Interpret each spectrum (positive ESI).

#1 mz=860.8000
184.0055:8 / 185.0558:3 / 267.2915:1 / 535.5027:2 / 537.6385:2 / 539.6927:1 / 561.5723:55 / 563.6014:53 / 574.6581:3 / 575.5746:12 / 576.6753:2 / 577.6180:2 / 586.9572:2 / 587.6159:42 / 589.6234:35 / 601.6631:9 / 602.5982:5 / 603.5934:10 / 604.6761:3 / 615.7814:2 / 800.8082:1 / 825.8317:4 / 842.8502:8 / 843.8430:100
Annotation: Tentative composition C55H106NO5+. A better scan would help confirm this. Retention time: 4314 s.

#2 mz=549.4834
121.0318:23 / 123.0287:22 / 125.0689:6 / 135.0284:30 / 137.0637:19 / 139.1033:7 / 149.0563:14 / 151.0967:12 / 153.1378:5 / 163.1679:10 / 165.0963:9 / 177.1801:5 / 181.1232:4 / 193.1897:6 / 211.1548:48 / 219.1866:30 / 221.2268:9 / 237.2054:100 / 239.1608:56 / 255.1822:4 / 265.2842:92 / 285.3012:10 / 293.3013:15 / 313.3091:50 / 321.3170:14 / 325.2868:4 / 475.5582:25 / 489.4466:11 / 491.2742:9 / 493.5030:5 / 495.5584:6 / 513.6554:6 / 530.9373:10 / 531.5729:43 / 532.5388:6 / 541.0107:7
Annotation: The ion is C35H65O4+. A better scan would help confirm this. Retention time: 4310 s.

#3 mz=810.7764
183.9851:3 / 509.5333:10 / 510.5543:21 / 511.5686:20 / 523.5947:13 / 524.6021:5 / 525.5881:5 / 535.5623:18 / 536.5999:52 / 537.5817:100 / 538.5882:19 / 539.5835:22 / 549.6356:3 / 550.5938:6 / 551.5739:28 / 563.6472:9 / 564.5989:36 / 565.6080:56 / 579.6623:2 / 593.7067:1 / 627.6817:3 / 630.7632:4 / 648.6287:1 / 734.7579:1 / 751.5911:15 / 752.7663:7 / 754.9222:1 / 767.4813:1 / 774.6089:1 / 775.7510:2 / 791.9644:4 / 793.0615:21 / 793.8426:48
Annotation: Tentative composition C51H102NO5+. The selected precursor is its M+2 isotope peak. Retention time: 4309 s.

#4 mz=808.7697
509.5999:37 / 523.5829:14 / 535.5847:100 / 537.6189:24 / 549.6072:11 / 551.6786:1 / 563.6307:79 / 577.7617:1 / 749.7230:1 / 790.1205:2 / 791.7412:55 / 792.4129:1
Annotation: Tentative composition C51H102NO5+. A better scan would help confirm this. Retention time: 4304 s.

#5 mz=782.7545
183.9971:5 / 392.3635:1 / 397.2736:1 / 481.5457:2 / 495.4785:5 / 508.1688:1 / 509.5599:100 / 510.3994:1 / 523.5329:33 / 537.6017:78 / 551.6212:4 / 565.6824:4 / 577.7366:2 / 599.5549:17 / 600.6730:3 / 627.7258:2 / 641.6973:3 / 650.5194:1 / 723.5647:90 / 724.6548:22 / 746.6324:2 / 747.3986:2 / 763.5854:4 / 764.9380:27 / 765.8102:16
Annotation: Tentative composition C49H100NO5+. Some main peaks are unassigned, so the spectrum may be mixed. Retention time: 4305 s.

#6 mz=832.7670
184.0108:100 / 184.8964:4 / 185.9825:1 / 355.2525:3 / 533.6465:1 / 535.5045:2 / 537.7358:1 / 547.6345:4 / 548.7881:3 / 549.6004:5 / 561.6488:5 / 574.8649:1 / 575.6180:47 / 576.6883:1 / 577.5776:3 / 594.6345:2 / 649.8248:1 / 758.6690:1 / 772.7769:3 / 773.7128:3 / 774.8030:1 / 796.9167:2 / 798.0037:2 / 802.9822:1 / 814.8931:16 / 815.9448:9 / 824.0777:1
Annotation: Tentative composition C53H102NO5+. A better scan would help confirm this. Some main peaks are unassigned, so the spectrum may be mixed. Retention time: 4303 s.

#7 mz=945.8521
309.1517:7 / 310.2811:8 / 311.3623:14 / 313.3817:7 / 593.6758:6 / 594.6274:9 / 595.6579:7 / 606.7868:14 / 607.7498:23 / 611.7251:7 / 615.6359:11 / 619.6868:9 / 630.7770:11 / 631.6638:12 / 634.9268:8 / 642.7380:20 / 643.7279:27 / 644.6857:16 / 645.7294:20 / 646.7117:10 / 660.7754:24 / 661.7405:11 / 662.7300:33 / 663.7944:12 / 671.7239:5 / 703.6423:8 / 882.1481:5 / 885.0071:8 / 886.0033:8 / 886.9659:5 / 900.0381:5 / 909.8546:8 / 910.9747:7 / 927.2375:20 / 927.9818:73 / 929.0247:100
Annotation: Tentative composition C59H113N2O6+. This ion alone may not settle the call. Retention time: 4319 s.

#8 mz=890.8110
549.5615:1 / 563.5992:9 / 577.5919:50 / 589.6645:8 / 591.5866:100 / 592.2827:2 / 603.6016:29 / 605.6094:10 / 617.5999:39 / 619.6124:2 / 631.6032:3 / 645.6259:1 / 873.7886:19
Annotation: Precursor loses NH3 to 873.7886. Tentative composition C56H108NO6+. A better scan would help confirm this. Retention time: 4296 s.

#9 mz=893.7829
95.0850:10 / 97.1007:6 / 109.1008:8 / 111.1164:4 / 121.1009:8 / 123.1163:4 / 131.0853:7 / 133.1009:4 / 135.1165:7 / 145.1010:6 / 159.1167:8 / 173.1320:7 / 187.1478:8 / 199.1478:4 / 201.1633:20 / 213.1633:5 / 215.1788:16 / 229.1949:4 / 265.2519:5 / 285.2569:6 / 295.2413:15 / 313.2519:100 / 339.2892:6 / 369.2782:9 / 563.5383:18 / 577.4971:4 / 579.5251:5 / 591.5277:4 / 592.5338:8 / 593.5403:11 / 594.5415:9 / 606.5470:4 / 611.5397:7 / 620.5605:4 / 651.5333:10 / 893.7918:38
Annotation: Low-mass fragments fit 173.1320 C13H17+, 159.1167 C12H15+, 135.1165 C10H15+, 131.0853 C10H11+, 121.1009 C9H13+, 109.1008 C8H13+, 97.1007 C7H13+, 95.0850 C7H11+. No formula scored well. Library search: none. Retention time: 4305 s.

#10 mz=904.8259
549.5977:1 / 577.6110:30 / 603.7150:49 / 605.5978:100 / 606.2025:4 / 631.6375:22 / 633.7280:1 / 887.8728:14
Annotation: Tentative composition C57H110NO6+. Retention time: 4319 s.

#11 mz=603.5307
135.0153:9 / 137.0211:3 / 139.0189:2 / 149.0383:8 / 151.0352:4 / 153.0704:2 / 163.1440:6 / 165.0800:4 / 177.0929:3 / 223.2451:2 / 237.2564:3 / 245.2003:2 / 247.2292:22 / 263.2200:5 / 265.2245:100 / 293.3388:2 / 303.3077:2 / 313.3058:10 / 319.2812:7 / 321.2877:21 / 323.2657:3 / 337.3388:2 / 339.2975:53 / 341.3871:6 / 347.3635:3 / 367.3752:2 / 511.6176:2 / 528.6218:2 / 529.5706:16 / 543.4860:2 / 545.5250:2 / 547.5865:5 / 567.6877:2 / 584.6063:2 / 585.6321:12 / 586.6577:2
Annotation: The ion is C39H71O4+. A better scan would help confirm this. Retention time: 4298 s.

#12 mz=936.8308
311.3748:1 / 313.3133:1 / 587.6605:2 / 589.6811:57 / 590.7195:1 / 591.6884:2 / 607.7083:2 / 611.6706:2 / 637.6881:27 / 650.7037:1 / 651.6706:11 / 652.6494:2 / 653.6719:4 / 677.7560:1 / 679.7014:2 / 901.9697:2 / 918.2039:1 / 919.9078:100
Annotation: Tentative composition C61H110NO5+. A better scan would help confirm this. Retention time: 4306 s.

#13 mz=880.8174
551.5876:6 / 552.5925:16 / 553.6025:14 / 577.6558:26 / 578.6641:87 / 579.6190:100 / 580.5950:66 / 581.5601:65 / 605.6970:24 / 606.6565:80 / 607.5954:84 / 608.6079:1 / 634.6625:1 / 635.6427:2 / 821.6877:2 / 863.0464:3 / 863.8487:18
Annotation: Tentative composition C55H108NO6+. The selected precursor is its M+2 isotope peak. Retention time: 4313 s.

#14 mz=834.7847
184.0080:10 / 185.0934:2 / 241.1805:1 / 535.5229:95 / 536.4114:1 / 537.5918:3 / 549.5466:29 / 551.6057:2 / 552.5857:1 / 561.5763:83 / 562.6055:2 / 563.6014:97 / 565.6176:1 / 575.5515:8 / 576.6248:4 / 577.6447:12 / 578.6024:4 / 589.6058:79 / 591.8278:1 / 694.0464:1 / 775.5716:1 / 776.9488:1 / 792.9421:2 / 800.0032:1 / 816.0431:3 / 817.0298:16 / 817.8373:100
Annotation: Tentative composition C53H104NO5+. Retention time: 4304 s.

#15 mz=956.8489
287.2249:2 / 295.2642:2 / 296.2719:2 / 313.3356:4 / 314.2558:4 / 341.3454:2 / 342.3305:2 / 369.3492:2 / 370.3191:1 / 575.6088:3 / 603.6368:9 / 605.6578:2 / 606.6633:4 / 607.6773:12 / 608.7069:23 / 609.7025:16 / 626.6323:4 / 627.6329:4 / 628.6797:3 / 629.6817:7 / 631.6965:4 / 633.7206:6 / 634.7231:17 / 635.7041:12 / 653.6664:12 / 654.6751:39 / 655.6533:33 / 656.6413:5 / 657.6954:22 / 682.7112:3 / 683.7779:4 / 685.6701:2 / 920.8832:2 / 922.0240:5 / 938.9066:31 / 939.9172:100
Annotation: Tentative composition C61H112NO6+. The selected precursor is its M+2 isotope peak. Retention time: 4316 s.

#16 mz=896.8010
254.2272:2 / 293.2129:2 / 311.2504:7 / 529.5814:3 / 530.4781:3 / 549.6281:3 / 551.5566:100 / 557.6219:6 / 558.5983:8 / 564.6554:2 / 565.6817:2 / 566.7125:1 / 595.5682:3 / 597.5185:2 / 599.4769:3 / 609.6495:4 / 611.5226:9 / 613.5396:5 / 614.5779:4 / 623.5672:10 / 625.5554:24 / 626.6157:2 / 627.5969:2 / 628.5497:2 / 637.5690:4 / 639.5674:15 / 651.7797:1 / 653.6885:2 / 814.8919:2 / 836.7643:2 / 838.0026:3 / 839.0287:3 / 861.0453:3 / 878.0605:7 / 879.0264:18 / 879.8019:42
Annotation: Peaks explained: 639.5674 C43H75O3+, 625.5554 C42H73O3+. Tentative composition C58H106NO5+. Retention time: 4317 s.

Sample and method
Organism: Homo sapiens
Instrument: LTQ Orbitrap Velos
Preparation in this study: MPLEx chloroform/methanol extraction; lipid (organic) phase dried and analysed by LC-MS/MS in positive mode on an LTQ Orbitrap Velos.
Method: lipidomics, positive mode
Time: 24 hours
Treatment: mock infection
Material: Calu-3 2B4 cells
Title: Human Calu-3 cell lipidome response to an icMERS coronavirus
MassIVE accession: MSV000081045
